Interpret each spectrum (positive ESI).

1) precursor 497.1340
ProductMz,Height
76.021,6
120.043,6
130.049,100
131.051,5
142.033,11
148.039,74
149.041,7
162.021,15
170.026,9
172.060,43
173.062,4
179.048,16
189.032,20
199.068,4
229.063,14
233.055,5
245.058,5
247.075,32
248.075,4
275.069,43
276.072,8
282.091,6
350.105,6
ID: C20H25N4O9S+; most likely C20H24N4O9S as [M+H]+. No structure assigned. Confidence 0.80. RT = 176 s.
Chance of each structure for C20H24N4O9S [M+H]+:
10% CC(=O)NC(CCC(=O)NC(CSC(=O)c1ccccc1NC=O)C(=O)NCC(=O)O)C(=O)O (in silico)
90% not listed
Assigned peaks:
76.021 = C2H6NS+
120.043 = C7H6NO+
130.049 = C5H8NO3+
142.033 = C2H8NO6+
148.039 = C8H6NO2+
162.021 = C5H8NO3S+
170.026 = C7H8NO2S+
172.060 = C7H10NO4+
233.055 = C11H9N2O4+
247.075 = C17H11O2+
248.075 = C9H14NO7+
350.105 = C17H20NO5S+

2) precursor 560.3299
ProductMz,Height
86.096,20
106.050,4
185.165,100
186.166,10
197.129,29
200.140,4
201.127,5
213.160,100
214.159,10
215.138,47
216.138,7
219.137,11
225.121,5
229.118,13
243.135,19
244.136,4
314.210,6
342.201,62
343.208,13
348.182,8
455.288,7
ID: Tentatively CCC(C)C(NC(=O)C(NC(=O)C(CC(C)C)NC(=O)C(N)CCC(=O)O)C(C)C)C(=O)NC(CO)C(=O)O or a related isomer (C25H45N5O9, [M+H]+). Confidence 0.52. RT = 176 s.
Assigned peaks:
86.096 = C5H12N+
106.050 = C3H8NO3+
185.165 = C10H21N2O+
201.127 = C14H17O+
213.160 = C11H21N2O2+
214.159 = C15H20N+
215.138 = C10H19N2O3+
216.138 = C14H18NO+
219.137 = C14H19O2+
243.135 = C14H17N3O+•
342.201 = C16H28N3O5+
343.208 = C16H29N3O5+•

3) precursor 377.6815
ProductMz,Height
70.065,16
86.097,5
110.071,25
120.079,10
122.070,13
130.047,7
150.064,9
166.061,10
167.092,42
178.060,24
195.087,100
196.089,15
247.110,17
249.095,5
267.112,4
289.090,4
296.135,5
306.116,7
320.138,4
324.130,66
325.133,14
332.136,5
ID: Fragments with one fitting formula: 167.092 C7H11N4O+, 110.071 C5H8N3+. Possible markers: 110.071 (histidine immonium). Formula: undetermined. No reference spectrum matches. RT = 176 s

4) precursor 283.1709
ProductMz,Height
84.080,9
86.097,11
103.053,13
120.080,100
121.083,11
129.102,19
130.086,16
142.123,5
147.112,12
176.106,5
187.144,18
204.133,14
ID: Formula: undetermined. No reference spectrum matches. RT = 161 s

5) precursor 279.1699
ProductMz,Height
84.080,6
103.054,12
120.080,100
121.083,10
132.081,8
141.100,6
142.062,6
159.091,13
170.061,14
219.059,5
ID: Tentatively 2-[[(2S)-2-amino-3-phenylpropanoyl]amino]hexanoic acid, CCCCC(NC(=O)C(N)Cc1ccccc1)C(=O)O or a related isomer (C15H22N2O3, [M+H]+). Confidence 0.52. RT = 168 s.
Assigned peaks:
84.080 = C5H10N+
103.054 = C8H7+
120.080 = C8H10N+
159.091 = C10H11N2+

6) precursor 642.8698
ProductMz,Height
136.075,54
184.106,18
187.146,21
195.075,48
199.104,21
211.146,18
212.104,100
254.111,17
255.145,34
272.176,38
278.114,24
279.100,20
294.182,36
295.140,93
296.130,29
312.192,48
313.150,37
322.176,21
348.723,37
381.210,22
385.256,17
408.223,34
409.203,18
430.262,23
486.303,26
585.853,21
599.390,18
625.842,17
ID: Fragments with one fitting formula: 136.075 C8H10NO+. Possible markers: 136.075 (tyrosine immonium). Formula: undetermined. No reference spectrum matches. RT = 222 s

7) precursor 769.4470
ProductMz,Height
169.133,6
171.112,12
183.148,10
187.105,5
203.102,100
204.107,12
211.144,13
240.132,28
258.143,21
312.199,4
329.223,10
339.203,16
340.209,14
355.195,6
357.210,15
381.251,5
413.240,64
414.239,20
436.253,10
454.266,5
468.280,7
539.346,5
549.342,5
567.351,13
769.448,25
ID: Best ion formula, uncertain: C35H61N8O11+. Confidence 0.69. RT = 194 s.
Assigned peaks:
169.133 = C9H17N2O+
171.112 = C8H15N2O2+
183.148 = C10H19N2O+
203.102 = C8H15N2O4+
211.144 = C11H19N2O2+
240.132 = C9H16N6O2+•
329.223 = C9H29N8O5+
339.203 = C17H23N8+
340.209 = C16H28N4O4+•
357.210 = C15H33O9+
381.251 = C24H33N2O2+
414.239 = C24H28N7+
468.280 = C22H38N5O6+
769.448 = precursor

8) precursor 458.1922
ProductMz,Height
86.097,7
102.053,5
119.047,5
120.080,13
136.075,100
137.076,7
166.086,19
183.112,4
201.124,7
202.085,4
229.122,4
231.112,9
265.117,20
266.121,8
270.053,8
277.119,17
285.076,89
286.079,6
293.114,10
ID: Tentatively Tyr-Glu-Phe, NC(Cc1ccc(O)cc1)C(=O)NC(CCC(=O)O)C(=O)NC(Cc1ccccc1)C(=O)O or a related isomer (C23H27N3O7, [M+H]+). Confidence 0.59. RT = 184 s.
Chance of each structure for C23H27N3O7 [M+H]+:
59% Tyr-Glu-Phe, NC(Cc1ccc(O)cc1)C(=O)NC(CCC(=O)O)C(=O)NC(Cc1ccccc1)C(=O)O
4% Tyr-Phe-Glu, NC(Cc1ccc(O)cc1)C(=O)NC(Cc1ccccc1)C(=O)NC(CCC(=O)O)C(=O)O
37% not listed
Assigned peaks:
120.080 = C8H10N+
136.075 = C8H10NO+
166.086 = C9H12NO2+
183.112 = C9H15N2O2+
202.085 = C12H12NO2+
229.122 = C15H17O2+
231.112 = C13H15N2O2+
265.117 = C13H17N2O4+
277.119 = C17H15N3O+•

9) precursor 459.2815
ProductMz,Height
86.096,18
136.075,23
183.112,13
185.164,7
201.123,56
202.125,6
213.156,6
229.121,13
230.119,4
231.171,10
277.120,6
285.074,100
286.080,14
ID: Best ion formula, uncertain: C21H39N4O7+. This spectrum alone may not be enough to confirm it. RT = 182 s

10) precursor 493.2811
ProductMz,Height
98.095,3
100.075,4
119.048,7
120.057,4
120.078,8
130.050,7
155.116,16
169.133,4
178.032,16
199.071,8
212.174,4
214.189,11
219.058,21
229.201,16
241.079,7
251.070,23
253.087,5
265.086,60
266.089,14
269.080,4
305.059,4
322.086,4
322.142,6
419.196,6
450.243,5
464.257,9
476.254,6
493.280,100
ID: The ion is C28H37N4O4+. RT = 181 s

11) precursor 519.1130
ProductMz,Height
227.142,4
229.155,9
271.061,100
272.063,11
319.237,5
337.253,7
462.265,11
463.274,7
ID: Best ion formula, uncertain: C24H23O13+. Another ion of the same compound would help confirm this. RT = 219 s

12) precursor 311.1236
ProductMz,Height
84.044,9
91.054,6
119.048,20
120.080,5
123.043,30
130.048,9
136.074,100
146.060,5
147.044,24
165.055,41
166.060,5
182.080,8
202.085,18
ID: Likely Glutamyltyrosine, NC(CCC(=O)NC(Cc1ccc(O)cc1)C(=O)O)C(=O)O (C14H18N2O6, [M+H]+). Class: Carboxylic acids and derivatives. Confidence 0.88. RT = 33 s.
Chance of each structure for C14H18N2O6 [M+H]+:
88% Glutamyltyrosine, NC(CCC(=O)NC(Cc1ccc(O)cc1)C(=O)O)C(=O)O
12% not listed
Assigned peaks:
84.044 = C4H6NO+
91.054 = C7H7+ benzyl/tropylium
119.048 = C8H7O+
120.080 = C8H10N+ phenylalanine immonium
123.043 = C7H7O2+
136.074 = C8H10NO+ tyrosine immonium
146.060 = C9H8NO+
147.044 = C9H7O2+
182.080 = C9H12NO3+ from *NC(Cc1ccc(O)cc1)C(=O)O
202.085 = C12H12NO2+

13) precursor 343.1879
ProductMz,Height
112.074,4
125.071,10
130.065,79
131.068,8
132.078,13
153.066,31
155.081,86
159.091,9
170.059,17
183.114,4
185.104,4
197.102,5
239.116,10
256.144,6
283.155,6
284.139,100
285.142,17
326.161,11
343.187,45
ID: Tentatively NC(N)=NCCCC1NC(=O)C(Cc2c[nH]c3ccccc23)NC1=O or a related isomer (C17H22N6O2, [M+H]+). Class: Indoles and derivatives. Confidence 0.55. RT = 63 s.
Chance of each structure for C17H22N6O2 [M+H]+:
55% NC(N)=NCCCC1NC(=O)C(Cc2c[nH]c3ccccc23)NC1=O
45% not listed
Assigned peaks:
112.074 = C6H10NO+
125.071 = C6H9N2O+
130.065 = C9H8N+
153.066 = C7H9N2O2+
155.081 = C7H11N2O2+
159.091 = C10H11N2+
170.059 = C11H8NO+
197.102 = C8H13N4O2+
239.116 = C15H15N2O+
256.144 = C15H18N3O+ (C2H5N3O lost)
283.155 = C16H19N4O+ (CH4N2O lost)
284.139 = C16H18N3O2+ (CH5N3 lost)
343.187 = precursor

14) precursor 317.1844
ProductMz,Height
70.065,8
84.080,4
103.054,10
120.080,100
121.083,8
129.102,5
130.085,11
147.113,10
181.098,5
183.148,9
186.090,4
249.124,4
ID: Fragments with one fitting formula: 147.113 C6H15N2O2+, 130.085 C6H12NO2+, 129.102 C6H13N2O+, 120.080 C8H10N+, 103.054 C8H7+, 70.065 C4H8N+. Possible markers: 120.080 (phenylalanine immonium). Formula: undetermined. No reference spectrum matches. RT = 164 s

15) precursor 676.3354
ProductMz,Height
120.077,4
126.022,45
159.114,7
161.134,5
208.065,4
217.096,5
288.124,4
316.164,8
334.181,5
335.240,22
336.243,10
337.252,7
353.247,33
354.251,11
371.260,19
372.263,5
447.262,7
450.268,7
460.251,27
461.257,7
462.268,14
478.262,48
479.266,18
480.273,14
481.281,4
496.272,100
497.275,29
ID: C32H54NO12S+; most likely C32H53NO12S as [M+H]+. No structure assigned. Confidence 0.76. RT = 227 s.
Assigned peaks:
126.022 = C2H8NO3S+
161.134 = C9H21S+
288.124 = C13H22NO4S+
335.240 = C21H35OS+
371.260 = C21H39O3S+
450.268 = C21H40NO9+
460.251 = C22H38NO9+
462.268 = C22H40NO9+
478.262 = C22H40NO10+
480.273 = C29H38NO5+
481.281 = C23H45O8S+
496.272 = C22H42NO11+

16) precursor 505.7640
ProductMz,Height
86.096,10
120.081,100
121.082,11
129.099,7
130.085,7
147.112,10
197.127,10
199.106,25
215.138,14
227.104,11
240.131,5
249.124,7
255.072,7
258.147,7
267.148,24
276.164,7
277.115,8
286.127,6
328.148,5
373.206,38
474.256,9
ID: Fragments with one fitting formula: 147.112 C6H15N2O2+, 86.096 C5H12N+. Formula: undetermined. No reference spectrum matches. RT = 203 s

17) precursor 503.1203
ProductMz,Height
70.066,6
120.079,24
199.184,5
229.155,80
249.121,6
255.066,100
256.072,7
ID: Tentative formulas, best first: C19H30NaO10P2+, score 0.15. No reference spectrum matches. RT = 199 s

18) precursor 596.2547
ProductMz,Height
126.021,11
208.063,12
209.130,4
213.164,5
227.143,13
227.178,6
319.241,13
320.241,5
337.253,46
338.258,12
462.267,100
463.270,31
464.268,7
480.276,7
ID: Tentatively 3-Sulfocholyltaurine, CC(CCC(=O)NCCS(=O)(=O)O)C1CCC2C3C(O)CC4CC(OS(=O)(=O)O)CCC4(C)C3CC(O)C12C or a related isomer (C26H45NO10S2, [M+H]+). Confidence 0.53. RT = 235 s.
Chance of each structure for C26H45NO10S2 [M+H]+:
40% 3-Sulfocholyltaurine, CC(CCC(=O)NCCS(=O)(=O)O)C1CCC2C3C(O)CC4CC(OS(=O)(=O)O)CCC4(C)C3CC(O)C12C
13% CC(CCC(=O)NCCS(=O)(=O)O)C1CCC2C3C(OS(=O)(=O)O)CC4CC(O)CCC4(C)C3CC(O)C12C
6% CC(CCC(=O)NCCS(=O)(=O)O)C1CCC2C3C(OS(=O)(=O)O)C(O)C4CC(O)CCC4(C)C3CCC12C
41% not listed
Assigned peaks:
126.021 = C2H8NO3S+
208.063 = C7H14NO4S+
227.178 = C17H23+
319.241 = C24H31+
320.241 = C16H34NO5+

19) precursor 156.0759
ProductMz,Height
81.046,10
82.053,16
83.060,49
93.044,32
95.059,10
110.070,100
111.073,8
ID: Losses from the precursor: CH2O2 to 110.070. Fragments with one fitting formula: 93.044 C5H5N2+, 83.060 C4H7N2+. Formula: undetermined. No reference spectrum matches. RT = 16 s

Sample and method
Species: Mus musculus
Acquired on: maXis
Study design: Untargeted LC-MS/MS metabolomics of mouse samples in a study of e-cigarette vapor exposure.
Preparation in this study: Standard methanol extraction; Bruker maXis Impact, C18 reversed-phase UHPLC, positive-mode LC-MS/MS, 12 min gradient, 5 uL injection.
Sample: method: C18 reversed-phase UHPLC, positive mode, maXis Impact; extract: methanol
Dataset: SEED - - E-cig
MassIVE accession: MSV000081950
